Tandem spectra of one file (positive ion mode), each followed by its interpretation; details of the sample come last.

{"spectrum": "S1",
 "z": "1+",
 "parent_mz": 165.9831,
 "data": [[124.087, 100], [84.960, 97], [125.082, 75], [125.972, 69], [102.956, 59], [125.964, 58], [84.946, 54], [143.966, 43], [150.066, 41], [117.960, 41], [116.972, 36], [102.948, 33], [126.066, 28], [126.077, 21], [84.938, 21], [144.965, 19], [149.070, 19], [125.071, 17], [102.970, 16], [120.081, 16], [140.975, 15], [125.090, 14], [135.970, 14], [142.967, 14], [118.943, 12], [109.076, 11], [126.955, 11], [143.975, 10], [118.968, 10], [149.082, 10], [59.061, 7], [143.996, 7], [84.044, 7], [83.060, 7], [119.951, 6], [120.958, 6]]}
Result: Reads as inorganic or metal-containing ion. (p = 0.80). tR 14.0 min.

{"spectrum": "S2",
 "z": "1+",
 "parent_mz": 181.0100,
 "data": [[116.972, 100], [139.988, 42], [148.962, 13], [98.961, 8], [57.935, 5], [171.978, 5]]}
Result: Reads as inorganic or metal-containing ion. (p = 0.80). tR 14.0 min.

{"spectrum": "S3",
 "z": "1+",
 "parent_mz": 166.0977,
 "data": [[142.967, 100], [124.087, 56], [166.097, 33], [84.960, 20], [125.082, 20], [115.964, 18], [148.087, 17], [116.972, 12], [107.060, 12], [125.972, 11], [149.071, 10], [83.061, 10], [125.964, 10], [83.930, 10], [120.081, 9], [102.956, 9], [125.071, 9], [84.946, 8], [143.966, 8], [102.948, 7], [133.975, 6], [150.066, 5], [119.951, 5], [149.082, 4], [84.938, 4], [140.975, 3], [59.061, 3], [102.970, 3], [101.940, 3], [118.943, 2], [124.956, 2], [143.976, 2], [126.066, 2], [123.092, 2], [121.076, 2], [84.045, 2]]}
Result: Likely formula C8H11N3O ([M+H]+, ion C8H12N3O+). tR 14.0 min.

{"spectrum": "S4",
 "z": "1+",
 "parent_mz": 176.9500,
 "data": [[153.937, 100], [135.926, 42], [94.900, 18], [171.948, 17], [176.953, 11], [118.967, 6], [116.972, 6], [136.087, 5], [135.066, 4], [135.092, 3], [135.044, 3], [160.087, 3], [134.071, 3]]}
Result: Reads as inorganic or metal-containing ion. (p = 0.80). tR 14.0 min.

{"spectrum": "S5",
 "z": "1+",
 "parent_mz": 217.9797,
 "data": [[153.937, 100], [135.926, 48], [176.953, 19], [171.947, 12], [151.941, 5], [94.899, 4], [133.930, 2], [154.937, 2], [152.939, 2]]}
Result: Reads as inorganic or metal-containing ion. (p = 0.80). tR 14.0 min.

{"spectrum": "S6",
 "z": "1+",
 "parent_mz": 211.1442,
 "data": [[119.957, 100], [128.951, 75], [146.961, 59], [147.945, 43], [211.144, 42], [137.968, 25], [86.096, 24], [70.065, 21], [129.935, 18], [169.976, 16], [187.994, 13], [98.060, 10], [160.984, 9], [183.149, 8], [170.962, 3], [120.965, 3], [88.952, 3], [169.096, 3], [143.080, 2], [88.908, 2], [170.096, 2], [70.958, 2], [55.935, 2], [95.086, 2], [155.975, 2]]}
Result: Tentative composition C11H19N2O2+. Some main peaks are unassigned, so the spectrum may be mixed. tR 14.1 min.

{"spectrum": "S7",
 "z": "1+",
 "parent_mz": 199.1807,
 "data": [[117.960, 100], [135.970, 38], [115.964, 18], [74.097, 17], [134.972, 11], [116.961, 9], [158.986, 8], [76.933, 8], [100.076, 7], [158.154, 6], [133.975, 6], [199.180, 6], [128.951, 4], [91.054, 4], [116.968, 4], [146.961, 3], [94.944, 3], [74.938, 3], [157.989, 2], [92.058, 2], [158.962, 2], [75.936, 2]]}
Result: Tentative composition C11H23N2O+. Some main peaks are unassigned, so the spectrum may be mixed. tR 14.1 min.

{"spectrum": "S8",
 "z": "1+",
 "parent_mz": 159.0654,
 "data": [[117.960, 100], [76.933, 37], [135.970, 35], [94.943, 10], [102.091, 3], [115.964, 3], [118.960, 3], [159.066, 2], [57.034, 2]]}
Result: Reads as inorganic or metal-containing ion. (p = 0.80). tR 14.1 min.

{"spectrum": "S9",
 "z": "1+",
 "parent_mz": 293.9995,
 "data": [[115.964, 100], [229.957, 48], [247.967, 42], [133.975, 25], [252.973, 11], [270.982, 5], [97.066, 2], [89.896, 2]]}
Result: Reads as inorganic or metal-containing ion. (p = 0.80). tR 14.1 min.

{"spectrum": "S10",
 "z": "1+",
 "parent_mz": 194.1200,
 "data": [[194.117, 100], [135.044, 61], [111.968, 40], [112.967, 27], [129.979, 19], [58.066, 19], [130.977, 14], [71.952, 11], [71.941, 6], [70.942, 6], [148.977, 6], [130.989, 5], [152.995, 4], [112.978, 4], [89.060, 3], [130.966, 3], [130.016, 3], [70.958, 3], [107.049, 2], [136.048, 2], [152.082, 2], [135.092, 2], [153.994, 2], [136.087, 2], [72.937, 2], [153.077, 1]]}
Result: Likely formula C11H15NO2 ([M+H]+, ion C11H16NO2+). tR 14.1 min.

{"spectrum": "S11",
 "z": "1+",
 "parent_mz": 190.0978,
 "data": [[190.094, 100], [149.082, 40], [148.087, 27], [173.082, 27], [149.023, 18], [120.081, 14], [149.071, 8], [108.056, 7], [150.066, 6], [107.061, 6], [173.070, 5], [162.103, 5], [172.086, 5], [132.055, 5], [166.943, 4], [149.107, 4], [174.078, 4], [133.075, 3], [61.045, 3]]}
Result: Precursor loses H2O to 172.086, CO to 162.103, C2H2O to 148.087. By mass alone: 120.081 C8H10N+, 107.061 C6H7N2+. Possible markers: 120.081 (phenylalanine immonium). tR 14.1 min.

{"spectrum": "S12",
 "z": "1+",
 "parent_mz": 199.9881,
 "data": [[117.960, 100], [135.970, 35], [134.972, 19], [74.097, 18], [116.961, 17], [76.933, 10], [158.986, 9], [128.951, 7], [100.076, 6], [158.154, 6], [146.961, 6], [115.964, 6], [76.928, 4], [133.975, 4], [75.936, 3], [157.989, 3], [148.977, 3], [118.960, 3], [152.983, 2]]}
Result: Reads as inorganic or metal-containing ion. (p = 0.80). tR 14.1 min.

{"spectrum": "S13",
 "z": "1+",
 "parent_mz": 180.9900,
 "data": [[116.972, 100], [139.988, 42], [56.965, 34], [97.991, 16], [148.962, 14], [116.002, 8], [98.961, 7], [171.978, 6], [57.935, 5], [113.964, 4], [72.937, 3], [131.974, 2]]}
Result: Reads as inorganic or metal-containing ion. (p = 0.80). tR 14.1 min.

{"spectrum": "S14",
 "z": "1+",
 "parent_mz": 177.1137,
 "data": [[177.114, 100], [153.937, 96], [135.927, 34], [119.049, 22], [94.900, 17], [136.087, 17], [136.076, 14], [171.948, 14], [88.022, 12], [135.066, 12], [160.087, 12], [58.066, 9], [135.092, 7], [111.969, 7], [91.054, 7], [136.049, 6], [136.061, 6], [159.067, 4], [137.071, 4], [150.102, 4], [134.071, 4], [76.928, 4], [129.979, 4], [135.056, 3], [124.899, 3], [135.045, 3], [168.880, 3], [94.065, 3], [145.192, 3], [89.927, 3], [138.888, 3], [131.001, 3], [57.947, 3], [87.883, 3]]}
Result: Tentative composition C9H13N4+. Another ion of the same compound would help confirm this. tR 14.1 min.

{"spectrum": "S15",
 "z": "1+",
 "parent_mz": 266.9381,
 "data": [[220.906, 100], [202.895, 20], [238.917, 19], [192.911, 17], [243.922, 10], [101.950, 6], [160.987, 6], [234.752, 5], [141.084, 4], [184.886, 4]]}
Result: Reads as inorganic or metal-containing ion. (p = 0.80). tR 14.1 min.

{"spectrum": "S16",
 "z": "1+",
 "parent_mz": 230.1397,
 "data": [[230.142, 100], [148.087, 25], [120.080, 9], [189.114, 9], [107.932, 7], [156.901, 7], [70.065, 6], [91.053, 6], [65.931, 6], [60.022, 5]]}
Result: Composition C12H16N5+; not identified further. This scan alone may not settle the call. (p = 0.92). tR 14.1 min.
Annotated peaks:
- 70.065 C4H8N+
- 91.053 C7H7+
- 120.080 C8H10N+
- 148.087 C8H10N3+ (loss of C4H6N2)
- 189.114 C10H13N4+ (loss of C2H3N)
- 230.142 C12H16N5+ (precursor)

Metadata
MS platform: Q Exactive
Study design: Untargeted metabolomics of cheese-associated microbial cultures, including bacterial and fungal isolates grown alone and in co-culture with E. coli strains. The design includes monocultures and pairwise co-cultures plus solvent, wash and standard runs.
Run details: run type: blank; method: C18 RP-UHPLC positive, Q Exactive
Project: cheese cultures - Jan 2018
